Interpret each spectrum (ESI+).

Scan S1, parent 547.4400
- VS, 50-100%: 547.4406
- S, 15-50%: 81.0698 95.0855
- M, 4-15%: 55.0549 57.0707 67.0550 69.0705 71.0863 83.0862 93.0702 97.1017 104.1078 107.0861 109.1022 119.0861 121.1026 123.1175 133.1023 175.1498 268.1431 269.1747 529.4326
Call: Mass differences fit H2O to 529.4326. Fragments with one fitting formula: 133.1023 C10H13+, 123.1175 C9H15+, 119.0861 C9H11+, 109.1022 C8H13+, 107.0861 C8H11+, 104.1078 C5H14NO+, 97.1017 C7H13+, 95.0855 C7H11+, 93.0702 C7H9+, 83.0862 C6H11+, 81.0698 C6H9+, 71.0863 C5H11+, 69.0705 C5H9+, 67.0550 C5H7+, 57.0707 C4H9+, 55.0549 C4H7+. Commonly read as 104.1078 (choline), though other structures fit. No confident formula. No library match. Elutes at 5.8 min.

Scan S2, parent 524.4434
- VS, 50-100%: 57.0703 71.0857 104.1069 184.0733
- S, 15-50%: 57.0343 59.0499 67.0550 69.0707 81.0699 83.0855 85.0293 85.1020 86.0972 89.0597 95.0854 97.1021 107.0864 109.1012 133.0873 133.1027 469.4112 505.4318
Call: Fragments with one fitting formula: 109.1012 C8H13+, 107.0864 C8H11+, 104.1069 C5H14NO+, 97.1021 C7H13+, 95.0854 C7H11+, 89.0597 C4H9O2+, 86.0972 C5H12N+, 85.1020 C6H13+, 85.0293 C4H5O2+, 83.0855 C6H11+, 81.0699 C6H9+, 71.0857 C5H11+, 69.0707 C5H9+, 67.0550 C5H7+, 59.0499 C3H7O+, 57.0703 C4H9+, 57.0343 C3H5O+. Commonly read as 104.1069 (choline), 89.0597 (polyethylene glycol unit), though other structures fit. No confident formula. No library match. Elutes at 5.8 min.

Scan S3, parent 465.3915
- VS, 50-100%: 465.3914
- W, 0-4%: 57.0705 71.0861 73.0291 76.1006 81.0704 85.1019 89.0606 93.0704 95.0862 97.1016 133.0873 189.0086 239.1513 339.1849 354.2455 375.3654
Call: Ion C27H54NaO4+, likely [M+Na]+ of C27H54O4; structure open. Likely class: Fatty Acyls. Another ion of the same compound would help confirm this. Elutes at 5.8 min.
Peaks: 57.0705 = C4H9+ | 71.0861 = C5H11+ | 73.0291 = C3H5O2+ | 81.0704 = C6H9+ | 85.1019 = C6H13+ | 93.0704 = C7H9+ | 95.0862 = C7H11+ | 97.1016 = C7H13+ | 465.3914 = C27H54NaO4+ (precursor)

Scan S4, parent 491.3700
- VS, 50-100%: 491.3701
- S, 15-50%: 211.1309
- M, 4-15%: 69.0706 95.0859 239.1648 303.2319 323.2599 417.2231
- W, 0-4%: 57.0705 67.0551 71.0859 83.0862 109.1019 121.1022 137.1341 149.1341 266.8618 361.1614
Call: Best ion formula, uncertain: C30H51O5+. A better scan would help confirm this. Elutes at 5.8 min.
Peaks: 57.0705 = C4H9+ | 67.0551 = C5H7+ | 69.0706 = C5H9+ | 71.0859 = C5H11+ | 83.0862 = C6H11+ | 95.0859 = C7H11+ | 109.1019 = C8H13+ | 121.1022 = C9H13+ | 239.1648 = C14H23O3+ | 303.2319 = C20H31O2+ | 323.2599 = C20H35O3+ | 491.3701 = C30H51O5+ (precursor)

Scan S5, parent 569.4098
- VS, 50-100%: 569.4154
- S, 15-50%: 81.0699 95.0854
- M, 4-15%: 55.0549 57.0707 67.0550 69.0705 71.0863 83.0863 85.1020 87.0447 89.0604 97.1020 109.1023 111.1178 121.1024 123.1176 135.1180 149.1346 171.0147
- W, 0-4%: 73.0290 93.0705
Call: Fragments with one fitting formula: 123.1176 C9H15+, 111.1178 C8H15+, 109.1023 C8H13+, 97.1020 C7H13+, 95.0854 C7H11+, 93.0705 C7H9+, 89.0604 C4H9O2+, 87.0447 C4H7O2+, 85.1020 C6H13+, 83.0863 C6H11+, 81.0699 C6H9+, 73.0290 C3H5O2+, 71.0863 C5H11+, 69.0705 C5H9+, 67.0550 C5H7+, 57.0707 C4H9+, 55.0549 C4H7+. Commonly read as 89.0604 (polyethylene glycol unit), though other structures fit. No confident formula. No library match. Elutes at 5.7 min.

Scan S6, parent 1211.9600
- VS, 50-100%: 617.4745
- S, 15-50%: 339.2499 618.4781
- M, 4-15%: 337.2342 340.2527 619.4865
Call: Best ion formula, uncertain: C72H132NaO12+. Another ion of the same compound would help confirm this. Much of the strong signal is not assigned to this ion. Elutes at 5.8 min.

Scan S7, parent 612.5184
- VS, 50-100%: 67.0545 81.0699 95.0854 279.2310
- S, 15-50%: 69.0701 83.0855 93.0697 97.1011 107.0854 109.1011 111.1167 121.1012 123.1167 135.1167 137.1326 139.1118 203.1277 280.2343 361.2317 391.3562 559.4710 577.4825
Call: Likely the lipid FA 36:3;O4 (C36H66O6, [M+NH4]+). Elutes at 5.8 min.
Peaks: 67.0545 = C5H7+ | 69.0701 = C5H9+ | 81.0699 = C6H9+ | 83.0855 = C6H11+ | 93.0697 = C7H9+ | 95.0854 = C7H11+ | 97.1011 = C7H13+ | 107.0854 = C8H11+ | 109.1011 = C8H13+ | 111.1167 = C8H15+ | 121.1012 = C9H13+ | 123.1167 = C9H15+ | 135.1167 = C10H15+ | 137.1326 = C10H17+ | 139.1118 = C9H15O+ | 203.1277 = C10H19O4+ | 279.2310 = C18H31O2+ | 391.3562 = C26H47O2+ | 559.4710 = C36H63O4+ | 577.4825 = C36H65O5+

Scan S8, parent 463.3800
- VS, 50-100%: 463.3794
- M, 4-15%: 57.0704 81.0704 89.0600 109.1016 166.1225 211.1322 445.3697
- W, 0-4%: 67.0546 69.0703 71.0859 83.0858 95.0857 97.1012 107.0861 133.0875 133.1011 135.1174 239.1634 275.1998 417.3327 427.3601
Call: Ion C29H51O4+, likely [M+H]+ of C29H50O4; structure open. A better scan would help confirm this. Elutes at 5.7 min.
Possible structures for C29H50O4 [M+H]+ (probability): CC1=C(C)C(=O)C2(CCC(C)(O)CCCC(C)CCCC(C)CCCC(C)C)OC2(C)C1=O: 0.08 | Alpha-Tocospiro A, CC(=O)C1(O)C(C)=C(C)C(=O)C12CCC(C)(CCCC(C)CCCC(C)CCCC(C)C)O2: 0.06 | CC1=C(CCC(C)(O)CCCC(C)CCCC(C)CCCC(C)C)C(=O)C2(C)OC2(C)C1=O: 0.05 | CC(=O)C12OC(C)(CCCC(C)CCCC(C)CCCC(C)C)CCC1(O)C(=O)C(C)=C2C: 0.04 | CC1=C(C)C(=O)C2(CCC(C)(CCCC(C)CCCC(C)CCCC(C)C)O2)C(C)(O)C1=O: 0.03 | something else: 0.74
Peaks: 57.0704 = C4H9+ | 67.0546 = C5H7+ | 69.0703 = C5H9+ | 71.0859 = C5H11+ | 81.0704 = C6H9+ | 83.0858 = C6H11+ | 95.0857 = C7H11+ | 97.1012 = C7H13+ | 107.0861 = C8H11+ | 109.1016 = C8H13+ | 133.1011 = C10H13+ | 135.1174 = C10H15+ | 211.1322 = C12H19O3+ | 239.1634 = C14H23O3+ | 275.1998 = C18H27O2+ | 427.3601 = C29H47O2+ | 445.3697 = C29H49O3+ | 463.3794 = C29H51O4+ (precursor)

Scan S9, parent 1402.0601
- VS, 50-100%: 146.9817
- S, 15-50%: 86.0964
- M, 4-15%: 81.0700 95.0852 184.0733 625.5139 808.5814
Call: Fragments with one fitting formula: 95.0852 C7H11+, 86.0964 C5H12N+, 81.0700 C6H9+. No confident formula. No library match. Elutes at 5.7 min.

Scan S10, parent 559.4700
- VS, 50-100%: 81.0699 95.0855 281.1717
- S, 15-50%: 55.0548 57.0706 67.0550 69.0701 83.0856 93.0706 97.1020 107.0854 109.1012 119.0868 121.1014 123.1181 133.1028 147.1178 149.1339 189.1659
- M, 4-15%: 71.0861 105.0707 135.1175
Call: Fragments with one fitting formula: 147.1178 C11H15+, 135.1175 C10H15+, 121.1014 C9H13+, 109.1012 C8H13+, 107.0854 C8H11+, 105.0707 C8H9+, 97.1020 C7H13+, 95.0855 C7H11+, 93.0706 C7H9+, 83.0856 C6H11+, 81.0699 C6H9+, 71.0861 C5H11+, 69.0701 C5H9+, 67.0550 C5H7+, 57.0706 C4H9+, 55.0548 C4H7+. No confident formula. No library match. Elutes at 5.8 min.

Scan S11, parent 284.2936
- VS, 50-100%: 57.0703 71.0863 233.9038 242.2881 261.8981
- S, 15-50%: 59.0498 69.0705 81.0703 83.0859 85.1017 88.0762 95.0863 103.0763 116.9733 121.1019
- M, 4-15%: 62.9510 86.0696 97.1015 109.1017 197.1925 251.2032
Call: Fragments with one fitting formula: 97.1015 C7H13+, 88.0762 C4H10NO+, 85.1017 C6H13+, 83.0859 C6H11+, 81.0703 C6H9+, 71.0863 C5H11+, 69.0705 C5H9+, 59.0498 C3H7O+, 57.0703 C4H9+. No confident formula. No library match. Elutes at 5.8 min.

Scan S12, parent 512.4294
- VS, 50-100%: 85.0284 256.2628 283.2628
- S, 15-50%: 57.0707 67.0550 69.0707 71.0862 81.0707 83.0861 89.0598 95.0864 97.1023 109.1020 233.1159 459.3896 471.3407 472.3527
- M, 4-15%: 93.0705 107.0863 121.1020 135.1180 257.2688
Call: Best ion formula, uncertain: C30H58NO5+. Elutes at 5.8 min.
Peaks: 57.0707 = C4H9+ | 67.0550 = C5H7+ | 69.0707 = C5H9+ | 71.0862 = C5H11+ | 81.0707 = C6H9+ | 83.0861 = C6H11+ | 85.0284 = C4H5O2+ | 93.0705 = C7H9+ | 95.0864 = C7H11+ | 97.1023 = C7H13+ | 107.0863 = C8H11+ | 109.1020 = C8H13+ | 121.1020 = C9H13+ | 233.1159 = C14H17O3+ | 256.2628 = C16H34NO+ | 283.2628 = C18H35O2+

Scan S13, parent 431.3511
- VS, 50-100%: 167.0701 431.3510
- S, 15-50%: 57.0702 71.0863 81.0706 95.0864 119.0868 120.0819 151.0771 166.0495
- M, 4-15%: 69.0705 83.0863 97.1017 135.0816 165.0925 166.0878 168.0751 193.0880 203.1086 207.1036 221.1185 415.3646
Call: Fragments with one fitting formula: 120.0819 C8H10N+, 97.1017 C7H13+, 95.0864 C7H11+, 83.0863 C6H11+, 81.0706 C6H9+, 71.0863 C5H11+, 69.0705 C5H9+, 57.0702 C4H9+. Commonly read as 120.0819 (phenylalanine immonium), though other structures fit. No confident formula. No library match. Elutes at 5.8 min.

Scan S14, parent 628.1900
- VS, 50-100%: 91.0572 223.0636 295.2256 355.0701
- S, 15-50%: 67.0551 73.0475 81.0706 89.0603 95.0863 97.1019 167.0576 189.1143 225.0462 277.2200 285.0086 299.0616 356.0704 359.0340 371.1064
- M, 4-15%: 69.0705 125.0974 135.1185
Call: Likely siloxane background ion. Elutes at 5.8 min.

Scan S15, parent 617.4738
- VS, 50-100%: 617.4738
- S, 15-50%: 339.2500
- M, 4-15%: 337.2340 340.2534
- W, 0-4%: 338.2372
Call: Best ion formula, uncertain: C36H66NaO6+. Elutes at 5.8 min.
Peaks: 337.2340 = C18H34NaO4+ | 339.2500 = C18H36NaO4+ | 617.4738 = C36H66NaO6+ (precursor)

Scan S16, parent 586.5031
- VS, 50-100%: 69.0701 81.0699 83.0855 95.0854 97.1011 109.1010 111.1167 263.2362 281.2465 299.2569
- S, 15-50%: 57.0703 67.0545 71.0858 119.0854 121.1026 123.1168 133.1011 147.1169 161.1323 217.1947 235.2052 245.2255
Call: Best ion formula, uncertain: C34H68NO6+. Elutes at 5.8 min.
Peaks: 57.0703 = C4H9+ | 67.0545 = C5H7+ | 69.0701 = C5H9+ | 71.0858 = C5H11+ | 81.0699 = C6H9+ | 83.0855 = C6H11+ | 95.0854 = C7H11+ | 97.1011 = C7H13+ | 109.1010 = C8H13+ | 111.1167 = C8H15+ | 119.0854 = C9H11+ | 123.1168 = C9H15+ | 133.1011 = C10H13+ | 147.1169 = C11H15+ | 161.1323 = C12H17+ | 217.1947 = C16H25+ | 235.2052 = C16H27O+ | 245.2255 = C18H29+ | 263.2362 = C18H31O+ | 281.2465 = C18H33O2+ | 299.2569 = C18H35O3+

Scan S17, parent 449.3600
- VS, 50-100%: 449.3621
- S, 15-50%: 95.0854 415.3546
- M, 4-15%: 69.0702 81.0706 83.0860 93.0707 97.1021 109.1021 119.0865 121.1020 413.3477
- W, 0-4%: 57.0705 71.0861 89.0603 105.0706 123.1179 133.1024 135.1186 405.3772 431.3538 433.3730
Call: Fragments with one fitting formula: 123.1179 C9H15+, 121.1020 C9H13+, 119.0865 C9H11+, 109.1021 C8H13+, 105.0706 C8H9+, 97.1021 C7H13+, 95.0854 C7H11+, 93.0707 C7H9+, 89.0603 C4H9O2+, 83.0860 C6H11+, 81.0706 C6H9+, 71.0861 C5H11+, 69.0702 C5H9+, 57.0705 C4H9+. Commonly read as 89.0603 (polyethylene glycol unit), though other structures fit. Tentative formulas, best first: C28H49O4+, score 0.41. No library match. Elutes at 5.8 min.

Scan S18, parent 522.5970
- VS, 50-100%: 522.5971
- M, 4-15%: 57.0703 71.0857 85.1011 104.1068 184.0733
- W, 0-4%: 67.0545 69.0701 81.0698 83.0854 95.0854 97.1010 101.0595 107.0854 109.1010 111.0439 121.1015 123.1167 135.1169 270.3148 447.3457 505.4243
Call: Fragments with one fitting formula: 135.1169 C10H15+, 123.1167 C9H15+, 121.1015 C9H13+, 109.1010 C8H13+, 107.0854 C8H11+, 104.1068 C5H14NO+, 97.1010 C7H13+, 95.0854 C7H11+, 85.1011 C6H13+, 83.0854 C6H11+, 81.0698 C6H9+, 71.0857 C5H11+, 69.0701 C5H9+, 67.0545 C5H7+, 57.0703 C4H9+. Commonly read as 104.1068 (choline), though other structures fit. No confident formula. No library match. Elutes at 5.8 min.

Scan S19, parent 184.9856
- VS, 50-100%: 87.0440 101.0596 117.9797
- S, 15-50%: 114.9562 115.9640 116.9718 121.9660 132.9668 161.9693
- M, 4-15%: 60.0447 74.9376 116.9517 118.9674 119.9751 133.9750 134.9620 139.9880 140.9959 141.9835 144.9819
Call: Likely inorganic or metal-containing ion. Elutes at 5.8 min.

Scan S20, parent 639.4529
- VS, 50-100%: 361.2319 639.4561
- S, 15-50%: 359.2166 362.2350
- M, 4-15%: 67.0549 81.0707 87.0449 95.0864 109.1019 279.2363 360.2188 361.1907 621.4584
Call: Fragments with one fitting formula: 95.0864 C7H11+, 87.0449 C4H7O2+, 81.0707 C6H9+, 67.0549 C5H7+. No confident formula. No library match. Elutes at 5.8 min.

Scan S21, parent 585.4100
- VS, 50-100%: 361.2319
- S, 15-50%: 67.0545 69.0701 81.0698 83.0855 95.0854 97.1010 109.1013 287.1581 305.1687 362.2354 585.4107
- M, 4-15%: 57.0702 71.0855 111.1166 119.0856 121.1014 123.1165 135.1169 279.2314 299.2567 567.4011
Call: Mass differences fit H2O to 567.4011. Tentative formulas, best first: C31H57N2O8+, score 0.81. The first would be C31H56N2O8 as [M+H]+. If C31H57N2O8+: peaks explained: 567.4011 C31H55N2O7+, 361.2319 C17H33N2O6+, 305.1687 C13H25N2O6+, 299.2567 C18H35O3+, 287.1581 C13H23N2O5+, 279.2314 C18H31O2+, 135.1169 C10H15+, 123.1165 C9H15+, 121.1014 C9H13+, 119.0856 C9H11+, 111.1166 C8H15+, 109.1013 C8H13+, 97.1010 C7H13+, 95.0854 C7H11+, 83.0855 C6H11+, 81.0698 C6H9+, 71.0855 C5H11+, 69.0701 C5H9+, 67.0545 C5H7+, 57.0702 C4H9+. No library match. Elutes at 5.7 min.

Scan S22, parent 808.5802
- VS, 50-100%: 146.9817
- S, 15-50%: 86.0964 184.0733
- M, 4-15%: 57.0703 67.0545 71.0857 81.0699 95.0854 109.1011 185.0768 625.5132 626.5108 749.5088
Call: Ion C44H84NNaO8P+, likely [M+Na]+ of C44H84NO8P; structure open. Likely class: Glycerophospholipids. Elutes at 5.8 min.
Peaks: 57.0703 = C4H9+ | 67.0545 = C5H7+ | 71.0857 = C5H11+ | 81.0699 = C6H9+ | 86.0964 = C5H12N+ | 95.0854 = C7H11+ | 109.1011 = C8H13+ | 146.9817 = C2H5NaO4P+ | 749.5088 = C41H75NaO8P+

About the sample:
Sample origin: Homo sapiens
MS platform: Q Exactive
Preparation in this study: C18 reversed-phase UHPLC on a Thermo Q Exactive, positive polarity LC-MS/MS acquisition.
Method: C18 RP-UHPLC, positive mode, Q Exactive
Material: blood plasma
Title: ONR HumanStudy
Repository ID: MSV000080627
